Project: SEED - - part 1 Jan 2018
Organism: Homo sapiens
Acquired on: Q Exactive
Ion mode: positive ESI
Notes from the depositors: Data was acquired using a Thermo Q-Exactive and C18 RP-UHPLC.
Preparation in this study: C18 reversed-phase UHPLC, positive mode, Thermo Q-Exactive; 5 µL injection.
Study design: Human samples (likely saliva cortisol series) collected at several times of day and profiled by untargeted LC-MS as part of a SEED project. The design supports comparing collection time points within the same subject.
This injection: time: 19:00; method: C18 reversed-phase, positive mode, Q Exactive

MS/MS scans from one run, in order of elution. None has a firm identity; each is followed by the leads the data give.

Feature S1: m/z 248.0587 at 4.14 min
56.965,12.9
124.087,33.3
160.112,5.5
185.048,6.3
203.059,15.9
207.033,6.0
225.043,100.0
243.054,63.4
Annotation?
Likely siloxane background ion. Estimated probability 0.95.

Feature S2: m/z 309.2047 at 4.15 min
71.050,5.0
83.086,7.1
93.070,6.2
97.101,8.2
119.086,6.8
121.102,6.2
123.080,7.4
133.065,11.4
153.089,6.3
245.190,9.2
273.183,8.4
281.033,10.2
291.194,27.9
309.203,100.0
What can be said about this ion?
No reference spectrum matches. No formula scored well. Losses from the precursor: H2O to 291.194, 2 H2O to 273.183, CH2O2 + H2O to 245.190. Low-mass fragments fit 121.102 C9H13+, 119.086 C9H11+, 97.101 C7H13+, 93.070 C7H9+, 83.086 C6H11+.

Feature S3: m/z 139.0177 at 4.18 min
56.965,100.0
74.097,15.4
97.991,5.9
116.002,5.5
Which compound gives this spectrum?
Likely inorganic or metal-containing ion. Estimated probability 0.80.

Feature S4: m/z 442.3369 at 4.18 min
57.034,7.2 (C3H5O+)
59.050,100.0 (C3H7O+)
89.060,6.3 (C4H9O2+)
117.091,38.8 (C6H13O2+)
175.133,14.1 (C9H19O3+)
What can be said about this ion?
Likely PPG (7), CC(O)COC(C)COC(C)COC(C)COC(C)COC(C)COC(C)CO (C21H44O8, [M+NH4]+). Likely class: Organooxygen compounds. Estimated probability 0.86.
Chance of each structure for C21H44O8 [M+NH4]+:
  PPG (7), CC(O)COC(C)COC(C)COC(C)COC(C)COC(C)COC(C)CO, p=0.86
  CC(O)COCC(C)OCC(C)OCC(C)OCC(C)OCC(C)OCC(C)O, p=0.03
  none of these, p=0.11

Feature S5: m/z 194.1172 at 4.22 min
58.066,16.6 (C3H8N+)
89.060,3.5
107.049,3.2 (C7H7O+ (loss of C4H9NO))
135.044,54.9 (C8H7O2+ (loss of C3H9N))
142.046,3.3
151.051,5.3
194.117,100.0 (C11H16NO2+ (precursor))
Identity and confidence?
[M]+ of C11H16NO2; best candidate, uncertain: (4-carboxyphenyl)methyl-trimethylazanium, C[N+](C)(C)Cc1ccc(C(=O)O)cc1. Estimated probability 0.56.
Chance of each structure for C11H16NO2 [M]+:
  (4-carboxyphenyl)methyl-trimethylazanium, C[N+](C)(C)Cc1ccc(C(=O)O)cc1, p=0.56
  (3-carboxyphenyl)methyl-trimethylazanium, C[N+](C)(C)Cc1cccc(C(=O)O)c1, p=0.06
  none of these, p=0.38

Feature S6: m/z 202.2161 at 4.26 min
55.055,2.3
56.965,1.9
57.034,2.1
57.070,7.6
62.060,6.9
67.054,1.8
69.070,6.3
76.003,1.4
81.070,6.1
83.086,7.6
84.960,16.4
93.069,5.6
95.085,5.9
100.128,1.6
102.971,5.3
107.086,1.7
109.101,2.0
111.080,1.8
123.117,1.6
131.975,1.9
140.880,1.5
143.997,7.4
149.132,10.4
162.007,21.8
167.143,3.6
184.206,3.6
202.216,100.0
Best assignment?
Best ion formula, uncertain: C12H28NO+.

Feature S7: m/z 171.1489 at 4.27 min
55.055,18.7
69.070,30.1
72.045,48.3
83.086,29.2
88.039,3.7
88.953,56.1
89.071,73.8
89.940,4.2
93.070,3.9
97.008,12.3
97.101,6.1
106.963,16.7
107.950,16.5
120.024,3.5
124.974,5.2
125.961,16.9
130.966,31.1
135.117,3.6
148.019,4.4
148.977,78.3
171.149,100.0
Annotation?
Likely formula C9H18N2O ([M+H]+, ion C9H19N2O+).

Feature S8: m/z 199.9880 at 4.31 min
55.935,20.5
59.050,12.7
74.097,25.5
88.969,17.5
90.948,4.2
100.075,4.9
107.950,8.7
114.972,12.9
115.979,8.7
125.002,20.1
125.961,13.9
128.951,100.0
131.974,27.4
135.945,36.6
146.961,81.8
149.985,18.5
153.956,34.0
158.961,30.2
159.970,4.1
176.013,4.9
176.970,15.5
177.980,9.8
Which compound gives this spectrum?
Likely inorganic or metal-containing ion. Estimated probability 0.80.

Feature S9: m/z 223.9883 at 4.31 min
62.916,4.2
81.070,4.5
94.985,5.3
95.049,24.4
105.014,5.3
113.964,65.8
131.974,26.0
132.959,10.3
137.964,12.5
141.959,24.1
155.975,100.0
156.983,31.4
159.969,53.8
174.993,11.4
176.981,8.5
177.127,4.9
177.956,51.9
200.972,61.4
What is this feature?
Likely inorganic or metal-containing ion. Estimated probability 0.80.

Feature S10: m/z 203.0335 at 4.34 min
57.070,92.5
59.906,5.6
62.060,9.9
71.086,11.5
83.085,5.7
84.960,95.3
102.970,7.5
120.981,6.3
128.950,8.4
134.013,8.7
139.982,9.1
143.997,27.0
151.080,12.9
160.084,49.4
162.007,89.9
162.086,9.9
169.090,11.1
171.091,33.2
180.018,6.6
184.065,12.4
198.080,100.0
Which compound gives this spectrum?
Probably not a sample metabolite as such: calcium adduct ion, CaC5H11N2O4+. A better scan would help confirm this. Estimated probability 0.90.

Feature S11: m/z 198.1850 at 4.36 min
55.055,25.0 (C4H7+)
57.070,13.2 (C4H9+)
59.050,40.6 (C3H7O+)
69.070,26.0 (C5H9+)
74.097,37.4 (C4H12N+)
74.931,7.9
79.055,7.4 (C6H7+)
81.070,35.6 (C6H9+)
83.086,54.1 (C6H11+)
86.060,7.2 (C4H8NO+)
93.070,9.2 (C7H9+)
95.049,9.3 (C6H7O+)
95.085,14.8 (C7H11+)
97.007,9.1
97.065,12.2 (C6H9O+)
97.101,28.8 (C7H13+)
100.076,24.3 (C5H10NO+ (loss of C7H14))
106.992,38.3
107.085,23.5 (C8H11+ (loss of C4H13NO))
111.080,8.2 (C7H11O+ (loss of C5H13N))
114.091,11.1 (C6H12NO+ (loss of C6H12))
121.101,24.0 (C9H13+ (loss of C3H11NO))
125.002,100.0
125.096,11.3 (C8H13O+ (loss of C4H11N))
126.956,12.0
129.979,8.5
135.117,7.0 (C10H15+ (loss of C2H9NO))
140.047,9.9
141.055,14.3
144.966,9.0
147.990,7.3
158.003,34.9
163.148,60.5 (C12H19+ (loss of H2O + NH3))
176.014,12.8
181.159,26.6 (C12H21O+ (loss of NH3))
198.185,59.4 (C12H24NO+ (precursor))
Identity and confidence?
Ion formula C12H24NO+; adduct and structure open. Estimated probability 0.99.

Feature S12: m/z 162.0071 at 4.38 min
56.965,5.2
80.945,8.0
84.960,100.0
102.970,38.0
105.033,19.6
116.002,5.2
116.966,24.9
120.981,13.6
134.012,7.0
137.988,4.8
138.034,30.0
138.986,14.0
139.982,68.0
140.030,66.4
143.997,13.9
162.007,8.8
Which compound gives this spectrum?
Likely inorganic or metal-containing ion. Estimated probability 0.80.

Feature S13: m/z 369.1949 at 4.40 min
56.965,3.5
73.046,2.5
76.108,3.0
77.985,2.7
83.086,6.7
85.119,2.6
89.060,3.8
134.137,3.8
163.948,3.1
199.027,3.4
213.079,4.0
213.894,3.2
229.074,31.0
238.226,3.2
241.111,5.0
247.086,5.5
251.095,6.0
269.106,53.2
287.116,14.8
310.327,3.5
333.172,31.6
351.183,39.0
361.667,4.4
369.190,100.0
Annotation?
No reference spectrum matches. Candidate ion formulas, none certain: C16H33O7S+, score 0.47. Low-mass fragments fit 89.060 C4H9O2+, 83.086 C6H11+.

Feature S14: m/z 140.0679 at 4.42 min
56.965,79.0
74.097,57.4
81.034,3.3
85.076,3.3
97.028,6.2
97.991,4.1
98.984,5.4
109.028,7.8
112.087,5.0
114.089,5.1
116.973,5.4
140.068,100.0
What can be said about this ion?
Ion formula C5H11NNaO2+; adduct and structure open. This ion alone may not settle the call. Some main peaks are unassigned, so the spectrum may be mixed.

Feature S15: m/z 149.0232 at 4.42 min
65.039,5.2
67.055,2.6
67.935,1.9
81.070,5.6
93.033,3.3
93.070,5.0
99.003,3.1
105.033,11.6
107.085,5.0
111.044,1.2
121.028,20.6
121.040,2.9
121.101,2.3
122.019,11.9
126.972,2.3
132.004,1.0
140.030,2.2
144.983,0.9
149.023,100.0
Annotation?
Ion formula C8H5O3+; adduct and structure open.

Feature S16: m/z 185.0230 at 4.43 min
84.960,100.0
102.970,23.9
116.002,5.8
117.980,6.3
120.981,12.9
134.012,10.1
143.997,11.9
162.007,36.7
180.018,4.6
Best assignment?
Probably not a sample metabolite as such: calcium adduct ion, CaC5H9N2O3+. Estimated probability 0.93.
